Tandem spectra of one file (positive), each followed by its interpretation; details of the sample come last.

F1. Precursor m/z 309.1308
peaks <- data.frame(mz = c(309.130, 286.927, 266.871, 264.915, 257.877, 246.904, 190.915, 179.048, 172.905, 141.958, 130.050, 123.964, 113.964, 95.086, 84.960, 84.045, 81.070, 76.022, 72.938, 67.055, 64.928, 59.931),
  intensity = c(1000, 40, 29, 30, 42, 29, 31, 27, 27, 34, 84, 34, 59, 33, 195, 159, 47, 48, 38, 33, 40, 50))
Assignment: Tentative composition C11H21N2O8+. This spectrum alone may not be enough to confirm it. Retention 6.2 min.

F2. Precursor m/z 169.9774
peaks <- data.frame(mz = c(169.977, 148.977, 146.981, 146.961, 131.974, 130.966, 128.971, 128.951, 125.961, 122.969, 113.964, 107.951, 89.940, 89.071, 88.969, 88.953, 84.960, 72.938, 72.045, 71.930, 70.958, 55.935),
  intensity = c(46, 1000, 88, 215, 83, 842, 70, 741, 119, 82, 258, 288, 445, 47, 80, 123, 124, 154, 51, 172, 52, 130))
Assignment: Likely inorganic or metal-containing ion. Retention 6.2 min.

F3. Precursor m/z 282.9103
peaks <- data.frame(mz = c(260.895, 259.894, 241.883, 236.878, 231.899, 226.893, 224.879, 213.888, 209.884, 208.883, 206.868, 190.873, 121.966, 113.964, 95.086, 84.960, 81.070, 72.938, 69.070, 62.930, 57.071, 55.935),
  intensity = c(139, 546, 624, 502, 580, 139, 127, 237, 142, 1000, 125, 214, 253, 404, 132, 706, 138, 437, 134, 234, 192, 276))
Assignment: Likely inorganic or metal-containing ion. Retention 6.2 min.

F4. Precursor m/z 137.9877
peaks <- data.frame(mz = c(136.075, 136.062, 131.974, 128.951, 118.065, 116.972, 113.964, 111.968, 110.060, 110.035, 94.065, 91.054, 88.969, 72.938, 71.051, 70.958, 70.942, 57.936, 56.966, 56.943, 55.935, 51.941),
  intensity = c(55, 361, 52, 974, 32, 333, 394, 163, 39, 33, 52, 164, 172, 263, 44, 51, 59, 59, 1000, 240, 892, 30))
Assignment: Likely inorganic or metal-containing ion. Retention 6.3 min.

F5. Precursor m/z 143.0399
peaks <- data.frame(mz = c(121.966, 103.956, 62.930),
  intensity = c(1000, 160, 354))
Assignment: Likely inorganic or metal-containing ion. A better scan would help confirm this. Retention 6.3 min.

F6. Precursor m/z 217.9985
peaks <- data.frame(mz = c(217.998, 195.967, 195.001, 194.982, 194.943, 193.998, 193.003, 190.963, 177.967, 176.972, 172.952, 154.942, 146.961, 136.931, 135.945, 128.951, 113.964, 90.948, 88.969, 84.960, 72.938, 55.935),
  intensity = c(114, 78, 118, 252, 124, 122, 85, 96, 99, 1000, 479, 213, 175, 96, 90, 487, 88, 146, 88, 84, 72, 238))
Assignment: Likely inorganic or metal-containing ion. Retention 6.3 min.

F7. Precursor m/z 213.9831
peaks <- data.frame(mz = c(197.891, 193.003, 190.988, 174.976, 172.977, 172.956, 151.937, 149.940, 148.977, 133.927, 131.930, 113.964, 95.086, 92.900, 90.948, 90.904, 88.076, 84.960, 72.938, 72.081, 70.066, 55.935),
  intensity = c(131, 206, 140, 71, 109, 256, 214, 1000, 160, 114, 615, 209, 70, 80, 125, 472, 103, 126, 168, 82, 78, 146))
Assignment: Likely inorganic or metal-containing ion. Retention 6.3 min.

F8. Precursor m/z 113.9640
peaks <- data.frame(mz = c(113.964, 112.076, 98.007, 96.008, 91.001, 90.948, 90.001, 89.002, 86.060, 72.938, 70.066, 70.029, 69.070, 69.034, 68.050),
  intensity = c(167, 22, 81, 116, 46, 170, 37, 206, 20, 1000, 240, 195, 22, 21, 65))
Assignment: Likely iron adduct ion: FeC2H4NO+. A better scan would help confirm this. Retention 6.3 min.

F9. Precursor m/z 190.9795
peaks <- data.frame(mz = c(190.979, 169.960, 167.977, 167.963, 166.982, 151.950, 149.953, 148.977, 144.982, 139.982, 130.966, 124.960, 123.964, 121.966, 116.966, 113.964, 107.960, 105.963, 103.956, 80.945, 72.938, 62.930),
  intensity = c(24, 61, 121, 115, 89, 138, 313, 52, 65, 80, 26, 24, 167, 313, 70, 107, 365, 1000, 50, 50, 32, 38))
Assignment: Likely inorganic or metal-containing ion. Retention 6.3 min.

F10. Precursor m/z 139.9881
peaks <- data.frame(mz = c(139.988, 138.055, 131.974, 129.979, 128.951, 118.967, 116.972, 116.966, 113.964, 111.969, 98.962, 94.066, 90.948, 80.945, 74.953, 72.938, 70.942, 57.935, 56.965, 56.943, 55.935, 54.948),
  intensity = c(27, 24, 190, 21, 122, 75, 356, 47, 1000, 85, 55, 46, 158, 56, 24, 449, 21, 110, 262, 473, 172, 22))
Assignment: Likely inorganic or metal-containing ion. Retention 6.3 min.

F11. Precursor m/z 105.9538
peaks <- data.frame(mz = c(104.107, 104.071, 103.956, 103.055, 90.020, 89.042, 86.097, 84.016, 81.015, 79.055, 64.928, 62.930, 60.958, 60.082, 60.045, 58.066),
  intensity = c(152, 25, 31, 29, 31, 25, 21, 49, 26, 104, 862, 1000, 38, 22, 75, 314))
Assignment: No confident match or formula. Retention 6.3 min.

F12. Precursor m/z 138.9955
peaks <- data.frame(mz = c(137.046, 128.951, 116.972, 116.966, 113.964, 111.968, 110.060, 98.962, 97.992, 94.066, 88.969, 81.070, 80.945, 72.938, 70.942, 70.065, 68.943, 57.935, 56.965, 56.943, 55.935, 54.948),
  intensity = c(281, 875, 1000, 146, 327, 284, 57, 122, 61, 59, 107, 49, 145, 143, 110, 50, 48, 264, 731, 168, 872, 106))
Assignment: Likely inorganic or metal-containing ion. Retention 6.3 min.

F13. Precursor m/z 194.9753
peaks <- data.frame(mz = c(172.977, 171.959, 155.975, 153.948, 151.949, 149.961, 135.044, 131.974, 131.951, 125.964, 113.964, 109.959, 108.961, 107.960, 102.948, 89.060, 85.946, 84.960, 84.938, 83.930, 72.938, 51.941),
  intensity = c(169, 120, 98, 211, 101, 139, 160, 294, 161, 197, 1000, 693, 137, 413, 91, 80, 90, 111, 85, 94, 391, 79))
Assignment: Likely inorganic or metal-containing ion. Retention 6.3 min.

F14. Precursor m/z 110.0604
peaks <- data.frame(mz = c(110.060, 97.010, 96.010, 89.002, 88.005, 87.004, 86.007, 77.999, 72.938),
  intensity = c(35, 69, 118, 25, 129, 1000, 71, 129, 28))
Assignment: The ion is C6H8NO+. A better scan would help confirm this. Much of the strong signal is not assigned to this ion. Retention 6.3 min.

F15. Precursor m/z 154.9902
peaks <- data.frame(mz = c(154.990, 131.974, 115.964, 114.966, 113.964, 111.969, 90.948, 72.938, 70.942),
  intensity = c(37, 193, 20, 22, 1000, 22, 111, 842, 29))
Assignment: Likely inorganic or metal-containing ion. Retention 6.3 min.

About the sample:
Instrument: Q Exactive Plus
Study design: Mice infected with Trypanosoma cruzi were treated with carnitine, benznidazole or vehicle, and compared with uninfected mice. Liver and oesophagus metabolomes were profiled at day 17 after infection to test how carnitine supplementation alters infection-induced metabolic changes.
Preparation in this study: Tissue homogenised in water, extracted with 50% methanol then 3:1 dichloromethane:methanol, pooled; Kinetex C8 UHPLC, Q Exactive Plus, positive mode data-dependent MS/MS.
Run type: pooled QC
Method: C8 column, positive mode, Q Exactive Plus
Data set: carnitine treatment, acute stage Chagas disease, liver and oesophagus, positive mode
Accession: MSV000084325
